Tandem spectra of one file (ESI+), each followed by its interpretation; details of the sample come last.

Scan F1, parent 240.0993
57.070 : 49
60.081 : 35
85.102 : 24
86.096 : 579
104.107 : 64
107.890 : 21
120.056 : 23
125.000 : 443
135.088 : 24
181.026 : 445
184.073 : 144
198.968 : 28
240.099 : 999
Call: [M]+ of C8H19NO5P; a weak lead is C[N+](C)(C)CCOP(=O)(O)OCCC=O or something close to it. Estimated probability 0.50. Elutes at 636 s.
Peak assignments: m/z 240.099 precursor; m/z 184.073 C5H15NO4P+ loss of C3H4O; m/z 181.026 C5H10O5P+ loss of C3H9N; m/z 125.000 C2H6O4P+; m/z 104.107 C5H14NO+; m/z 86.096 C5H12N+; m/z 85.102 C6H13+; m/z 60.081 C3H10N+; m/z 57.070 C4H9+
Structure candidates, most likely first: Glycero-3-phosphocholine, C[N+](C)(C)CCOP(=O)([O-])OCC(O)CO as [M+H-H2O]+: 30%; C[N+](C)(C)CCOP(=O)(O)OCCC=O as [M]+: 21%; C[N+](C)(C)CCOP(=O)([O-])OCC1CO1 as [M+H]+: 6%; 2-oxopropyl 2-(trimethylazaniumyl)ethyl phosphate, CC(=O)COP(=O)([O-])OCC[N+](C)(C)C as [M]+: 6%; none of these: 37%

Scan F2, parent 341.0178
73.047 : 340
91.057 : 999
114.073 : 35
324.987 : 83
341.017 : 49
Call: Reads as metal adduct ion. Estimated probability 0.82. Elutes at 1069 s.

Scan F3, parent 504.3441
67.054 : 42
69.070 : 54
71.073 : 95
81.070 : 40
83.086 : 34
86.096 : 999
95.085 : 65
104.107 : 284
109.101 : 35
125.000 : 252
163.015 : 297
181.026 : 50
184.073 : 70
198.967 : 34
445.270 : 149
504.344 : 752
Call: Ion formula probably C26H51NO6P+. Estimated probability 0.84. Elutes at 656 s.
Peak assignments: m/z 504.344 precursor; m/z 445.270 C23H42O6P+ loss of C3H9N; m/z 184.073 C5H15NO4P+; m/z 181.026 C5H10O5P+; m/z 163.015 C5H8O4P+; m/z 125.000 C2H6O4P+; m/z 104.107 C5H14NO+; m/z 95.085 C7H11+; m/z 86.096 C5H12N+; m/z 81.070 C6H9+; m/z 69.070 C5H9+; m/z 67.054 C5H7+

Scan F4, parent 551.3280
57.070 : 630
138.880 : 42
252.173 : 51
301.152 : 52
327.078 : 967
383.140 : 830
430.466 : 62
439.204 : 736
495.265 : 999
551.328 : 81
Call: [M+H]+ of C34H47O4P; best candidate, uncertain: bis(2,4-ditert-butylphenyl) phenyl phosphate, CC(C)(C)c1ccc(OP(=O)(Oc2ccccc2)Oc2ccc(C(C)(C)C)cc2C(C)(C)C)c(C(C)(C)C)c1. Class: Organic phosphoric acids and derivatives. Estimated probability 0.67. Elutes at 1134 s.
Peak assignments: m/z 551.328 precursor; m/z 495.265 C30H40O4P+ loss of C4H8; m/z 439.204 C26H32O4P+; m/z 383.140 C22H24O4P+; m/z 327.078 C18H16O4P+; m/z 57.070 C4H9+
Structure candidates for C34H47O4P [M+H]+, most likely first: bis(2,4-ditert-butylphenyl) phenyl phosphate, CC(C)(C)c1ccc(OP(=O)(Oc2ccccc2)Oc2ccc(C(C)(C)C)cc2C(C)(C)C)c(C(C)(C)C)c1: 67%; none of these: 33%

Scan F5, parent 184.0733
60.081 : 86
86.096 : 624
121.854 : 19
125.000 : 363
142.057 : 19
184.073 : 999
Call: Composition C5H15NO4P+; not identified further. Estimated probability 1.00. Elutes at 920 s.
Peak assignments: m/z 184.073 precursor; m/z 125.000 C2H6O4P+ loss of C3H9N; m/z 86.096 C5H12N+ loss of H3PO4; m/z 60.081 C3H10N+
Structure candidates for C5H14NO4P [M]+, most likely first: Phosphocholine, C[N+](C)(C)CCOP(=O)([O-])O: 48%; none of these: 52%

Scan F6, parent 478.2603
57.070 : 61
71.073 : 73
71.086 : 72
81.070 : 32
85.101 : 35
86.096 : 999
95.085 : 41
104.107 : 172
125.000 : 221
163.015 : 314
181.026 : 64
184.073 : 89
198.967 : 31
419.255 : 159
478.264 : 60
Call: By mass alone: 104.107 C5H14NO+, 86.096 C5H12N+, 71.086 C5H11+, 57.070 C4H9+. Elutes at 637 s.

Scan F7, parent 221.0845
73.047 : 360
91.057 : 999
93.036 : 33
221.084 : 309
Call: Reads as metal adduct ion. Estimated probability 0.97. Elutes at 1114 s.

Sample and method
Source: Homo sapiens
Acquired on: Q Exactive
Sample: material: NIST SRM 1950 reference serum; method: in-source fragmentation 45 eV
Project: Benchmarking dataset - NIST 1950 Serum - Dilutions and in-source fragmentation experiments
Repository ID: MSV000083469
